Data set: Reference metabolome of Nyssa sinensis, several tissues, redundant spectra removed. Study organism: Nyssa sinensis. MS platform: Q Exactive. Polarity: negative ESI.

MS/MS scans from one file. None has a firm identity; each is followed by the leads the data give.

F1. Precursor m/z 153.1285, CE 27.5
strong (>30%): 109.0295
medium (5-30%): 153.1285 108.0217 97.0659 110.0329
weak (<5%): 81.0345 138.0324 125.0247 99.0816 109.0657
C10H17O-; most likely C10H18O as [M-H]-. No structure assigned. Some main peaks are unassigned, so the spectrum may be mixed.

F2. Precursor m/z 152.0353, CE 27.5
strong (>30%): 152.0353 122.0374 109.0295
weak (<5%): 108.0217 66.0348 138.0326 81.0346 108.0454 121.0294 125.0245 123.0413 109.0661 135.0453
The ion is C7H6NO3-.

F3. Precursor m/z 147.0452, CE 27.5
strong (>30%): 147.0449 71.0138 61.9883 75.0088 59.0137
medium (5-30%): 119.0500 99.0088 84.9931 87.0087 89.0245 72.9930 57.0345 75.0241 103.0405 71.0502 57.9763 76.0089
The ion is C9H7O2-.

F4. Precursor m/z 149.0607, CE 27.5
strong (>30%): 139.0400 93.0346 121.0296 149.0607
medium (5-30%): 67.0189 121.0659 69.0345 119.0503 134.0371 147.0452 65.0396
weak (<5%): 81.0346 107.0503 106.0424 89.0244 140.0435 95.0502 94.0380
C9H9O2-; most likely C9H10O2 as [M-H]-. No structure assigned.
Peaks: 65.0396: C5H5-; 67.0189: C4H3O-; 69.0345: C4H5O-; 81.0346: C5H5O-; 93.0346: C6H5O-; 107.0503: C7H7O-; 119.0503: C8H7O-; 121.0296: C7H5O2-; 121.0659: C8H9O-; 149.0607: precursor

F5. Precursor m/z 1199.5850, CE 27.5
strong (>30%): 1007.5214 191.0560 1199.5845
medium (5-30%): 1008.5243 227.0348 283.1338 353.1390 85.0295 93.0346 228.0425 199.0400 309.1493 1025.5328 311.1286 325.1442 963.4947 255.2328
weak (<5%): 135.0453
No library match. No formula scored well. By mass alone: 93.0346 C6H5O-, 85.0295 C4H5O2-.

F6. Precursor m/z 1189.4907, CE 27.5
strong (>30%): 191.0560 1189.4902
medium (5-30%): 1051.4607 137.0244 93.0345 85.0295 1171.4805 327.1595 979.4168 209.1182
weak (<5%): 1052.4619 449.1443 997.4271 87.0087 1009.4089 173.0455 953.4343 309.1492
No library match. No formula scored well. By mass alone: 93.0345 C6H5O-, 85.0295 C4H5O2-. Commonly read as 93.0345 (phenolate), though other structures fit.

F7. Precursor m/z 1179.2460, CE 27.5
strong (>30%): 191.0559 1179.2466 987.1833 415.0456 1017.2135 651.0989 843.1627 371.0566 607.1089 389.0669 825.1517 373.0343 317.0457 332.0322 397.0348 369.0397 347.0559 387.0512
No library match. No formula scored well.

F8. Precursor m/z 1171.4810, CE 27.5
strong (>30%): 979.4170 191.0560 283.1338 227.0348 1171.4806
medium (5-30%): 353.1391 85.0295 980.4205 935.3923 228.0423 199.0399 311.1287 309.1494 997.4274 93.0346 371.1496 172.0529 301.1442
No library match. No formula scored well. By mass alone: 93.0346 C6H5O-, 85.0295 C4H5O2-.

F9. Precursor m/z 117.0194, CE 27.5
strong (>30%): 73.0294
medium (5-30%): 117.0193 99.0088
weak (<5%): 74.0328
Likely Succinic acid, O=C(O)CCC(=O)O (C4H6O4, [M-H]-).
Candidates for C4H6O4 [M-H]-, with the chance of each: Succinic acid, O=C(O)CCC(=O)O: 0.73; other: 0.27
Peaks: 73.0294: C3H5O2-; 99.0088: C4H3O3-; 117.0193: precursor

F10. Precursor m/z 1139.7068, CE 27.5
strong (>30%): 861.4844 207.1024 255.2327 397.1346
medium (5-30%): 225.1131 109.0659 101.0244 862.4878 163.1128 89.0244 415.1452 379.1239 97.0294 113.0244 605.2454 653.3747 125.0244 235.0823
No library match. No formula scored well. By mass alone: 125.0244 C6H5O3-, 113.0244 C5H5O3-, 109.0659 C7H9O-, 101.0244 C4H5O3-, 97.0294 C5H5O2-, 89.0244 C3H5O3-.

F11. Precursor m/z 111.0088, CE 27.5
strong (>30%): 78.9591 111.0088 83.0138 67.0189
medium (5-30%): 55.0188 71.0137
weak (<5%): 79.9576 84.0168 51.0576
C5H3O3-; most likely C5H4O3 as [M-H]-. No structure assigned.
Candidates for C5H4O3 [M-H]-, with the chance of each: 3-hydroxy-2H-pyran-2-one, O=c1occcc1O: 0.30; 5-hydroxyfuran-2-carbaldehyde, O=Cc1ccc(O)o1: 0.11; 3-hydroxyfuran-2-carbaldehyde, O=Cc1occc1O: 0.06; 5-hydroxypyran-2-one, O=c1ccc(O)co1: 0.05; 5-hydroxycyclopent-3-ene-1,2-dione, O=C1C=CC(O)C1=O (in silico): 0.03; other: 0.45
Peaks: 55.0188: C3H3O-; 67.0189: C4H3O-; 83.0138: C4H3O2-; 111.0088: precursor

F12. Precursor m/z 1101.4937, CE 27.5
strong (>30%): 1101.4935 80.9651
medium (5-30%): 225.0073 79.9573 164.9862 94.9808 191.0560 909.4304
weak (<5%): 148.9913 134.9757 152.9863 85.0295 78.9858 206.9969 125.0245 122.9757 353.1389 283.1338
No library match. No formula scored well. By mass alone: 125.0245 C6H5O3-, 85.0295 C4H5O2-.

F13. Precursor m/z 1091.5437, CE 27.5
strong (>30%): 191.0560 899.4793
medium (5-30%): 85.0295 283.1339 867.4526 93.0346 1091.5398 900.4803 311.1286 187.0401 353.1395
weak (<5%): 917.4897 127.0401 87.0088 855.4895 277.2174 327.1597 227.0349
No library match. No formula scored well. By mass alone: 93.0346 C6H5O-, 85.0295 C4H5O2-.

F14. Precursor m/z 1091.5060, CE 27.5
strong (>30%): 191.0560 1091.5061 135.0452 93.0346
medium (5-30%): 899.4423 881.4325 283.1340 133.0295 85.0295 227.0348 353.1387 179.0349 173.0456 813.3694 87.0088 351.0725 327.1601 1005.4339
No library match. No formula scored well. By mass alone: 93.0346 C6H5O-, 87.0088 C3H3O3-, 85.0295 C4H5O2-. Commonly read as 93.0346 (phenolate), though other structures fit.

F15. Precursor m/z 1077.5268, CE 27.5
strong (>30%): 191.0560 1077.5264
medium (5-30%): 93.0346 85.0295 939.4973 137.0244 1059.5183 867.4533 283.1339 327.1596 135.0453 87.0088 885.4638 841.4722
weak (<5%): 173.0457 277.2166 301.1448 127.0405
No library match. No formula scored well. Mass differences fit H2O to 1059.5183. By mass alone: 93.0346 C6H5O-, 87.0088 C3H3O3-, 85.0295 C4H5O2-. Commonly read as 93.0346 (phenolate), though other structures fit.

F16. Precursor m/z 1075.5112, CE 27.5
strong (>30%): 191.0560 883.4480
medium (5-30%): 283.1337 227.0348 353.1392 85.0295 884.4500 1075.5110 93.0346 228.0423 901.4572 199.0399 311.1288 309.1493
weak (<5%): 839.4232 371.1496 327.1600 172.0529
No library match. No formula scored well. By mass alone: 93.0346 C6H5O-, 85.0295 C4H5O2-.

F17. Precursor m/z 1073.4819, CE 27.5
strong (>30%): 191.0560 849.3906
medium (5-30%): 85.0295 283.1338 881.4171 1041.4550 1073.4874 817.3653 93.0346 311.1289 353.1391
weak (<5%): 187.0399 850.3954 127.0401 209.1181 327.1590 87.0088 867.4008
Tentative composition C51H77O24-.
Peaks: 85.0295: C4H5O2-; 93.0346: C6H5O-; 127.0401: C6H7O3-; 187.0399: C11H7O3-; 191.0560: C7H11O6-; 209.1181: C12H17O3-; 283.1338: C18H19O3-; 311.1289: C19H19O4-; 353.1391: C21H21O5-; 817.3653: C42H57O16-; 849.3906: C43H61O17-; 881.4171: C44H65O18-; 1041.4550: C50H73O23-; 1073.4874: precursor

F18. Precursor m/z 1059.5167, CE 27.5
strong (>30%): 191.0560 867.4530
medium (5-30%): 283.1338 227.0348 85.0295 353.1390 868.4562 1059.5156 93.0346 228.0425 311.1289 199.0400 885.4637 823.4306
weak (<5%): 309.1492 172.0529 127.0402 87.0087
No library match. No formula scored well. By mass alone: 93.0346 C6H5O-, 85.0295 C4H5O2-.

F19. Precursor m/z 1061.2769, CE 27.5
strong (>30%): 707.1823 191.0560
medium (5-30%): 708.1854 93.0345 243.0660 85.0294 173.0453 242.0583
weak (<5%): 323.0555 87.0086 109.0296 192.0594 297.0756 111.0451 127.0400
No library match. No formula scored well. By mass alone: 93.0345 C6H5O-, 85.0294 C4H5O2-.

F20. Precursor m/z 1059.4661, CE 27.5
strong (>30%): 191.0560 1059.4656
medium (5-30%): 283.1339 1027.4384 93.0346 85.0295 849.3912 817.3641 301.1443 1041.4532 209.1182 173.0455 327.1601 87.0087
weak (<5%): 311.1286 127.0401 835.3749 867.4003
Tentative composition C50H75O24-.
Peaks: 85.0295: C4H5O2-; 87.0087: C3H3O3-; 93.0346: C6H5O-; 127.0401: C6H7O3-; 173.0455: C7H9O5-; 191.0560: C7H11O6-; 209.1182: C12H17O3-; 283.1339: C18H19O3-; 301.1443: C18H21O4-; 311.1286: C19H19O4-; 327.1601: C20H23O4-; 817.3641: C42H57O16-; 835.3749: C42H59O17-; 849.3912: C43H61O17-; 1027.4384: C49H71O23-; 1041.4532: C50H73O23-; 1059.4656: precursor

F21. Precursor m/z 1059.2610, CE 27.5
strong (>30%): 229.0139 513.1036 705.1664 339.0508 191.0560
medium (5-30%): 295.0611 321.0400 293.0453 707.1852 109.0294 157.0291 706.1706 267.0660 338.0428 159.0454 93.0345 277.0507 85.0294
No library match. No formula scored well. By mass alone: 109.0294 C6H5O2-, 93.0345 C6H5O-, 85.0294 C4H5O2-.

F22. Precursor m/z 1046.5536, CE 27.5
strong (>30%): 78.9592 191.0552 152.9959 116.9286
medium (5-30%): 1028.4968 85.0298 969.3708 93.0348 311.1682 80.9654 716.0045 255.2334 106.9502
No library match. No formula scored well. By mass alone: 93.0348 C6H5O-, 85.0298 C4H5O2-. Commonly read as 93.0348 (phenolate), though other structures fit.

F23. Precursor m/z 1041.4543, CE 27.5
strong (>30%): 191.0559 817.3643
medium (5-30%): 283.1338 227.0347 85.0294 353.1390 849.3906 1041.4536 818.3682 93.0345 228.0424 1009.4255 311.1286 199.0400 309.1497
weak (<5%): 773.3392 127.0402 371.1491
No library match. No formula scored well. By mass alone: 93.0345 C6H5O-, 85.0294 C4H5O2-.

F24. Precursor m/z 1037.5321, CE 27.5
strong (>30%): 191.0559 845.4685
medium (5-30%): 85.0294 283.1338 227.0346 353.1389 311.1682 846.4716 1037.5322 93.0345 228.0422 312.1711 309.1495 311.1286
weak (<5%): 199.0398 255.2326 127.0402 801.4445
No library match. No formula scored well. By mass alone: 93.0345 C6H5O-, 85.0294 C4H5O2-.

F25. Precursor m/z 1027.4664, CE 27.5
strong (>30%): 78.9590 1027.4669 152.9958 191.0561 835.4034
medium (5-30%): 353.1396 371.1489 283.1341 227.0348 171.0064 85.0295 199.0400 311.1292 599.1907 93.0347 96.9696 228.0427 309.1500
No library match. No formula scored well. By mass alone: 93.0347 C6H5O-, 85.0295 C4H5O2-.
